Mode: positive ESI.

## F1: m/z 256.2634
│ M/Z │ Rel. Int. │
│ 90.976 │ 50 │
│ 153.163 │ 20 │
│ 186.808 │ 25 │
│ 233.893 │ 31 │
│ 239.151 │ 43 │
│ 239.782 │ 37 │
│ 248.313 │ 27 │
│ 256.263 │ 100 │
Ion formula probably C16H34NO+. Much of the strong signal is not assigned to this ion. Retention 8.2 min.

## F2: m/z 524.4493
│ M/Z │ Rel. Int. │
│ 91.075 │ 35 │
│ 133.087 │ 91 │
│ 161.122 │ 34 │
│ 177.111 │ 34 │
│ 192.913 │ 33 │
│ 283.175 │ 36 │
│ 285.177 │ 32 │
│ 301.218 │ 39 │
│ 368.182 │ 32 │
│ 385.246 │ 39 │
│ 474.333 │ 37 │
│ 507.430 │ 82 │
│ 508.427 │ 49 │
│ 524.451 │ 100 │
Ion formula probably C28H62NO7+. This scan alone may not settle the call. Much of the strong signal is not assigned to this ion. Retention 8.2 min.

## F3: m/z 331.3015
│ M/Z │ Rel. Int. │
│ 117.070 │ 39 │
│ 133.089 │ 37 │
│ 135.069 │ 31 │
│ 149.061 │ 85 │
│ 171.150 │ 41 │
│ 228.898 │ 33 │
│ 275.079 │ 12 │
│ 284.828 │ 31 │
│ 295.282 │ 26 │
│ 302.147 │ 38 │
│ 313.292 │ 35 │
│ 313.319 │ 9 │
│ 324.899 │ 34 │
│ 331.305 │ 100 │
Losses from the precursor: H2O to 313.292, 2 H2O to 295.282. Low-mass fragments fit 117.070 C9H9+. Retention 8.3 min.

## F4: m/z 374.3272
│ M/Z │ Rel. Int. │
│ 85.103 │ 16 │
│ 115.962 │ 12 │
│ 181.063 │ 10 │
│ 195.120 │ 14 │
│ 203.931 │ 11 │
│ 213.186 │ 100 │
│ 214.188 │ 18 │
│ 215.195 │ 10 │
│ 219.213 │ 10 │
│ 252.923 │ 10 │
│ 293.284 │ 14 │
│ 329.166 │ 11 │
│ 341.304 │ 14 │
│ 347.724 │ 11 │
Ion formula probably C21H44NO4+. Much of the strong signal is not assigned to this ion. Retention 8.4 min.

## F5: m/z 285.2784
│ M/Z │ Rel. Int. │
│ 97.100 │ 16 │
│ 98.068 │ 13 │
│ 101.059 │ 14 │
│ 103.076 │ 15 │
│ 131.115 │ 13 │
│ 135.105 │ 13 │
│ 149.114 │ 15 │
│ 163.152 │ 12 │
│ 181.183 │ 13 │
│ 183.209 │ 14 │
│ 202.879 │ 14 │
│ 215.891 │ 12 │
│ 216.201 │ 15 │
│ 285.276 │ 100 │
Ion formula probably C18H37O2+. Much of the strong signal is not assigned to this ion. Retention 8.5 min.

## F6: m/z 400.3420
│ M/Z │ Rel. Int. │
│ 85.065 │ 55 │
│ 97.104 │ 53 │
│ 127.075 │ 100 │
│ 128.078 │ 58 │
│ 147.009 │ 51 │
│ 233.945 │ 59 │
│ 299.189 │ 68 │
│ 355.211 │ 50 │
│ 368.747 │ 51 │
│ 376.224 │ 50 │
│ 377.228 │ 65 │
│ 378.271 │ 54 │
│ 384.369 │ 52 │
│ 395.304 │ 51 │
Ion formula probably C23H46NO4+. Much of the strong signal is not assigned to this ion. Retention 8.5 min.

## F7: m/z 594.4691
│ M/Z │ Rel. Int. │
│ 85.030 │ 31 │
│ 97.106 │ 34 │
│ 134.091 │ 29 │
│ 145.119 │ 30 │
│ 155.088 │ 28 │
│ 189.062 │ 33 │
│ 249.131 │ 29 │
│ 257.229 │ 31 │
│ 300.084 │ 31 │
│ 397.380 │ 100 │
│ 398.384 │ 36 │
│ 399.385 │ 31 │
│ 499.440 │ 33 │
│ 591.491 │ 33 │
Ion formula probably C35H64NO6+. This scan alone may not settle the call. Much of the strong signal is not assigned to this ion. Retention 8.6 min.

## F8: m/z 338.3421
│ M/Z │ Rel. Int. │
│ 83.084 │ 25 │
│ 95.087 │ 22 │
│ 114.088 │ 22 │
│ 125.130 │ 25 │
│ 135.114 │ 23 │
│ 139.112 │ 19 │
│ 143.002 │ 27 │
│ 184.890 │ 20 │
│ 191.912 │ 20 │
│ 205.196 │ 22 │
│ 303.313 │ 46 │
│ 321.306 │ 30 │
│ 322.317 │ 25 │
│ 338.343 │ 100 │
The ion is C22H44NO+. This scan alone may not settle the call. Much of the strong signal is not assigned to this ion. Retention 8.7 min.

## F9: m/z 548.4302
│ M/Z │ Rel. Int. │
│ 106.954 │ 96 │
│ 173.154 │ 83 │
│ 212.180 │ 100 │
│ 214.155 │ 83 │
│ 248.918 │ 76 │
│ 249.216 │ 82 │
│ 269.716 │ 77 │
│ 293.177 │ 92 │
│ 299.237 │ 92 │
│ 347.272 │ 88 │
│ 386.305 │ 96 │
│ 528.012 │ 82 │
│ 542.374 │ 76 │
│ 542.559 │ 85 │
Ion formula probably C33H58NO5+. Much of the strong signal is not assigned to this ion. Retention 8.7 min.

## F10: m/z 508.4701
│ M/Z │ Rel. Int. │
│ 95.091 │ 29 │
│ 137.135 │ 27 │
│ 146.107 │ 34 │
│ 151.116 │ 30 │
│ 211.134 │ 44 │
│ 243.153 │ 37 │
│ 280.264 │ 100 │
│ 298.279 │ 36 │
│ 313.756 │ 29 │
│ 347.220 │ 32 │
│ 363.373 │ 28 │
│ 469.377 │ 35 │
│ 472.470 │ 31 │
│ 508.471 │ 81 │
Ion formula probably C32H62NO3+. This scan alone may not settle the call. Much of the strong signal is not assigned to this ion. Retention 8.7 min.

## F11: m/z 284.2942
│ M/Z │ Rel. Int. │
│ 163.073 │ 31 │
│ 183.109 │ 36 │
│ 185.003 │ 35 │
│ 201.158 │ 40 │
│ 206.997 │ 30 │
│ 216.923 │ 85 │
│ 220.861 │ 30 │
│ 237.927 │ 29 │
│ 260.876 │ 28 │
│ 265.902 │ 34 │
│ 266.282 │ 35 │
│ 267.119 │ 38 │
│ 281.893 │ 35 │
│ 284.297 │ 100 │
Ion formula probably C18H38NO+. Much of the strong signal is not assigned to this ion. Retention 8.8 min.

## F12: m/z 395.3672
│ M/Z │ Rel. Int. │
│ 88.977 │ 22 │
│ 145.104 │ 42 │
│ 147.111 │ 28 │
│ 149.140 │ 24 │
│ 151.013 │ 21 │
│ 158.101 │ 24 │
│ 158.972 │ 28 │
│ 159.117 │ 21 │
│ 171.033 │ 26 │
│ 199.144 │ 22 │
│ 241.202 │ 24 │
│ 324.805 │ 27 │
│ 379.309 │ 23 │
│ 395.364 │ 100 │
Ion formula probably C29H47+. This scan alone may not settle the call. Much of the strong signal is not assigned to this ion. Retention 8.8 min.

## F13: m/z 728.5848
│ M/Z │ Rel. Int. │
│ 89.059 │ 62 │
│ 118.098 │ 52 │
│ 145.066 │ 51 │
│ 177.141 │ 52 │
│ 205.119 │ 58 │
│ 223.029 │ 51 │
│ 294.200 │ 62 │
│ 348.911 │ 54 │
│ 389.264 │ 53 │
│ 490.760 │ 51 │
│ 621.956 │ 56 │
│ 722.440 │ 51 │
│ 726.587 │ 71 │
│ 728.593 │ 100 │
Ion formula probably C38H82NO11+. This scan alone may not settle the call. Much of the strong signal is not assigned to this ion. Retention 8.8 min.

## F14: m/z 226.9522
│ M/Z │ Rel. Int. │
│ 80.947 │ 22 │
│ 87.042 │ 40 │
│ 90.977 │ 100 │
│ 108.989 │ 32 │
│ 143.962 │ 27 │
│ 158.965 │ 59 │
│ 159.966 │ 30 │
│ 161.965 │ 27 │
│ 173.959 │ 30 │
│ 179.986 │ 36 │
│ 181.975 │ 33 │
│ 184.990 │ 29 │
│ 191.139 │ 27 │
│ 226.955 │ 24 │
Reads as inorganic or metal-containing ion. This scan alone may not settle the call. Retention 8.8 min.

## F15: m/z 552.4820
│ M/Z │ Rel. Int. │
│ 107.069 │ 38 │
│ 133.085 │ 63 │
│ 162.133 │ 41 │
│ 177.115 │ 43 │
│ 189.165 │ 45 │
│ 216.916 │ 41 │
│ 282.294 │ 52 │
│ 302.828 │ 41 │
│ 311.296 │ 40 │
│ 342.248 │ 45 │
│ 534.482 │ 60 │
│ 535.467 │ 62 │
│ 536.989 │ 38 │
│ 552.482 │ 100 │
Ion formula probably C30H66NO7+. This scan alone may not settle the call. Much of the strong signal is not assigned to this ion. Retention 8.9 min.

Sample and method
Source: Homo sapiens
MS platform: maXis
Sample: method: C18 positive ESI, maXis Q-TOF; time: week 9; material: skin swab, Foot; treatment: personal products resumed; clinical group: healthy
Study: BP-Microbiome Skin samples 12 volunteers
